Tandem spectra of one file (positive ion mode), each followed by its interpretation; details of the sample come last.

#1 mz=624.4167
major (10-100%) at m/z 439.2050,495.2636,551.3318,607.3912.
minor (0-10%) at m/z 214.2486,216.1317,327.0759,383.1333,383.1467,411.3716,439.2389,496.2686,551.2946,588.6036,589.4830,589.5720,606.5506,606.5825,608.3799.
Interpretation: Tentative composition C38H59NO4P+. Estimated probability 0.64. It comes off at 10.4 min.
Assigned peaks: 327.0759 C18H16O4P+; 439.2050 C26H32O4P+ (loss of C12H27N); 495.2636 C30H40O4P+ (loss of C8H19N); 551.3318 C34H48O4P+ (loss of C4H11N); 607.3912 C38H56O4P+ (loss of NH3)
Structure candidates for C38H55O4P [M+NH4]+, most likely first: CC(C)(C)c1ccc(OP(=O)(Oc2ccc(C(C)(C)C)cc2C(C)(C)C)Oc2ccc(C(C)(C)C)cc2C(C)(C)C)cc1 (in silico): 0.15; other: 0.85

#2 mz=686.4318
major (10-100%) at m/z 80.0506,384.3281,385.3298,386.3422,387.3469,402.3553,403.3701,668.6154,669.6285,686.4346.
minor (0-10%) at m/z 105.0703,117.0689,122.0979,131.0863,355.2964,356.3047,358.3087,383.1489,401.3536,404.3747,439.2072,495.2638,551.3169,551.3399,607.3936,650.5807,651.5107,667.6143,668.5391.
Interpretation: Fragments with one fitting formula: 105.0703 C8H9+, 80.0506 C5H6N+. It comes off at 10.4 min.

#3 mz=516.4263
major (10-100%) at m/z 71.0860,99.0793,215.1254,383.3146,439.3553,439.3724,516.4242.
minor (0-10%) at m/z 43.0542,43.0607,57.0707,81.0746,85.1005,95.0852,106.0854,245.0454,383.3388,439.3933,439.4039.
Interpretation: Tentative composition C29H58NO6+. Some main peaks are unassigned, so the spectrum may be mixed. It comes off at 10.4 min.

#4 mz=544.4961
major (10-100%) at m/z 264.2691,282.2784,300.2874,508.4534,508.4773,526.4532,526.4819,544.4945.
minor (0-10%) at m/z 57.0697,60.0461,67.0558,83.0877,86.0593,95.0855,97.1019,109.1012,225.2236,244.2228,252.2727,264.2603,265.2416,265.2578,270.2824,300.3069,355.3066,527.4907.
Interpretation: A weak lead: Cer 32:0;O4, C32H65NO5, [M+H]+. Estimated probability 0.64. It comes off at 10.4 min.
Assigned peaks: 264.2691 C18H34N+; 282.2784 C18H36NO+; 300.2874 C18H38NO2+; 526.4819 C32H64NO4+ (loss of H2O); 544.4945 C32H66NO5+ precursor

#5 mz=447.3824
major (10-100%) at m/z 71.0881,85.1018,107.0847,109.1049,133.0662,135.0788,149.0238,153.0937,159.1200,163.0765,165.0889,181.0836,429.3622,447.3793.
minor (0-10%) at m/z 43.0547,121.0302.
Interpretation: Ion formula C29H51O3+; adduct and structure open. A better scan would help confirm this. It comes off at 10.4 min.

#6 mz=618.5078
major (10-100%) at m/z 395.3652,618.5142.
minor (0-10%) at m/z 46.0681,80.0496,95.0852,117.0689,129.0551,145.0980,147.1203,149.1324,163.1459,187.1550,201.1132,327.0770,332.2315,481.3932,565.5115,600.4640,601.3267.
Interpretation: Tentative composition C38H68NO5+. A better scan would help confirm this. Estimated probability 0.79. It comes off at 10.4 min.
Assigned peaks: 395.3652 C29H47+; 618.5142 C38H68NO5+ precursor

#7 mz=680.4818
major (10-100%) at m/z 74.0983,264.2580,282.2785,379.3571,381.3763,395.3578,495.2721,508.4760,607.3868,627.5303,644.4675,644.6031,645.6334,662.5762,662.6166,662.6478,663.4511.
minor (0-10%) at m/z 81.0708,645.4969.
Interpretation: Tentative composition C42H67NO4P+. The call may need more than this one scan. It comes off at 10.4 min.

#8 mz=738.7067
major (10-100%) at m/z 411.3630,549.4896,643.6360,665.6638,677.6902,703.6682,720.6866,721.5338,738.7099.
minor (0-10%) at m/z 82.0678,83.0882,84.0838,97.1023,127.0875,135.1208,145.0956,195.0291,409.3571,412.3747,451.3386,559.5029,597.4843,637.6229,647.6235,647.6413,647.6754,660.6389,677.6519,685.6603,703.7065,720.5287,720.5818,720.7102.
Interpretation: Mass differences fit H2O + NH3 to 703.6682. Fragments with one fitting formula: 127.0875 C6H11N2O+. It comes off at 10.4 min.

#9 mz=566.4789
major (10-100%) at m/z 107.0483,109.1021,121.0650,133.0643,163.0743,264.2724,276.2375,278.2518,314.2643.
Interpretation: Ion formula C32H65NNaO5+; adduct and structure open. This ion alone may not settle the call. It comes off at 10.4 min.

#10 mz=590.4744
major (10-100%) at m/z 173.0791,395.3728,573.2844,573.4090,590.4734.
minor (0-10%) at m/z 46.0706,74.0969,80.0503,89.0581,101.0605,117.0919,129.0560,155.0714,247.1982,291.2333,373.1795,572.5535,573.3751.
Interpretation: Ion formula C34H65NNaO5+; adduct and structure open. This ion alone may not settle the call. It comes off at 10.4 min.

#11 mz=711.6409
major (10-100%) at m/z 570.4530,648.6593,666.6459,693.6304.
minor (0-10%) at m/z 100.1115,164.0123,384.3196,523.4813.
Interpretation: Mass differences fit H2O to 693.6304. Fragments with one fitting formula: 100.1115 C6H14N+. It comes off at 10.4 min.

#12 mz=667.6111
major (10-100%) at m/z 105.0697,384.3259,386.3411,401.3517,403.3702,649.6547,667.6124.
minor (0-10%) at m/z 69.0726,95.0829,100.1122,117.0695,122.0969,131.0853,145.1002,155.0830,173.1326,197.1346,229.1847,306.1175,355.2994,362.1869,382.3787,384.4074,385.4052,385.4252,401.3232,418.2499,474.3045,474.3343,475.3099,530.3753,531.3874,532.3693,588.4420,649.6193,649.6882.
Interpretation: Ion C44H79N2O2+, likely [M+H]+ of C44H78N2O2; structure open. Estimated probability 0.71. It comes off at 10.4 min.
Assigned peaks: 105.0697 C8H9+; 355.2994 C25H39O+; 384.3259 C26H42NO+; 385.4052 C25H53O2+; 386.3411 C26H44NO+; 401.3517 C26H45N2O+; 403.3702 C26H47N2O+; 667.6124 C44H79N2O2+ precursor
Structure candidates for C44H78N2O2 [M+H]+, most likely first: CCCCCCCCC=CCCCCCCCC(=O)NCc1cccc(CNC(=O)CCCCCCCCCCCCCCCCC)c1 (in silico): 0.11; CCCCCCCCC=CCCCCCCCC(=O)NCc1ccc(CNC(=O)CCCCCCCCCCCCCCCCC)cc1 (in silico): 0.06; other: 0.83

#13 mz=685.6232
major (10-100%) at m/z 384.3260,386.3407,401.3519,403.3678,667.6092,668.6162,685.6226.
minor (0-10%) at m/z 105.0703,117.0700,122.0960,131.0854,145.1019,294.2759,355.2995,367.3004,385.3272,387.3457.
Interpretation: Tentative composition C44H81N2O3+. Estimated probability 0.59. It comes off at 10.4 min.
Assigned peaks: 105.0703 C8H9+; 355.2995 C25H39O+; 384.3260 C26H42NO+; 386.3407 C26H44NO+; 401.3519 C26H45N2O+; 403.3678 C26H47N2O+; 667.6092 C44H79N2O2+ (loss of H2O); 668.6162 C44H80N2O2+•; 685.6226 C44H81N2O3+ precursor
Structure candidates for C44H80N2O3 [M+H]+, most likely first: CCCCCCCCCCCCCCCCCC(=O)NCc1cccc(CNC(=O)CCCCCCCCCCC(O)CCCCCC)c1: 0.19; other: 0.81

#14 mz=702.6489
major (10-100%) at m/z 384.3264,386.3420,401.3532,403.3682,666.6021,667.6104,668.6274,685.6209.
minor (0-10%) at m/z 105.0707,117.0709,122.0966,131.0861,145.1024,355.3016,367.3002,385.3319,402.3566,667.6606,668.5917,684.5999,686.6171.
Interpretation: Tentative composition C44H84N3O3+. This ion alone may not settle the call. Estimated probability 0.54. It comes off at 10.4 min.
Assigned peaks: 105.0707 C8H9+; 355.3016 C25H39O+; 384.3264 C26H42NO+; 386.3420 C26H44NO+; 401.3532 C26H45N2O+; 403.3682 C26H47N2O+; 666.6021 C44H78N2O2+•; 667.6104 C44H79N2O2+ (loss of H2O + NH3); 685.6209 C44H81N2O3+ (loss of NH3)

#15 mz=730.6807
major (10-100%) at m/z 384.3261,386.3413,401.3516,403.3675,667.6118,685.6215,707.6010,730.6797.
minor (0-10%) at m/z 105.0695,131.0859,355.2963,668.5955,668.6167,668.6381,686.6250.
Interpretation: Tentative formulas, best first: C46H88N3O3+ (score 0.35, explains 88%). Mass differences fit C2H7N to 685.6215. It comes off at 10.4 min.

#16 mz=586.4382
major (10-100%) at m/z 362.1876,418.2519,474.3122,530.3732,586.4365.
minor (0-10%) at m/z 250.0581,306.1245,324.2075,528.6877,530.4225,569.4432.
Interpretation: Ion C36H61NO3P+, likely [M+H]+ of C36H60NO3P; structure open. Class: Benzene and substituted derivatives. Estimated probability 0.82. It comes off at 10.5 min.
Assigned peaks: 306.1245 C16H21NO3P+; 362.1876 C20H29NO3P+; 418.2519 C24H37NO3P+ (loss of C12H24); 474.3122 C28H45NO3P+ (loss of C8H16); 530.3732 C32H53NO3P+ (loss of C4H8); 586.4365 C36H61NO3P+ precursor
Structure candidates for C36H60NO3P [M+H]+, most likely first: CCCCN(CCCC)P(=O)(Oc1ccc(C(C)(C)C)cc1C(C)(C)C)Oc1ccc(C(C)(C)C)cc1C(C)(C)C (in silico): 0.11; CC(C)(C)c1cc(C(C)(C)C)c(OP(N)(=O)Oc2c(C(C)(C)C)cc(C(C)(C)C)cc2C(C)(C)C)c(C(C)(C)C)c1 (in silico): 0.03; other: 0.86

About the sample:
Source given for the study: unidentified soil organisms
Acquired on: TripleTOF 5600
Sample: material: soil; method: positive mode, TripleTOF 5600
Study: Nitrogen deposition soil samples
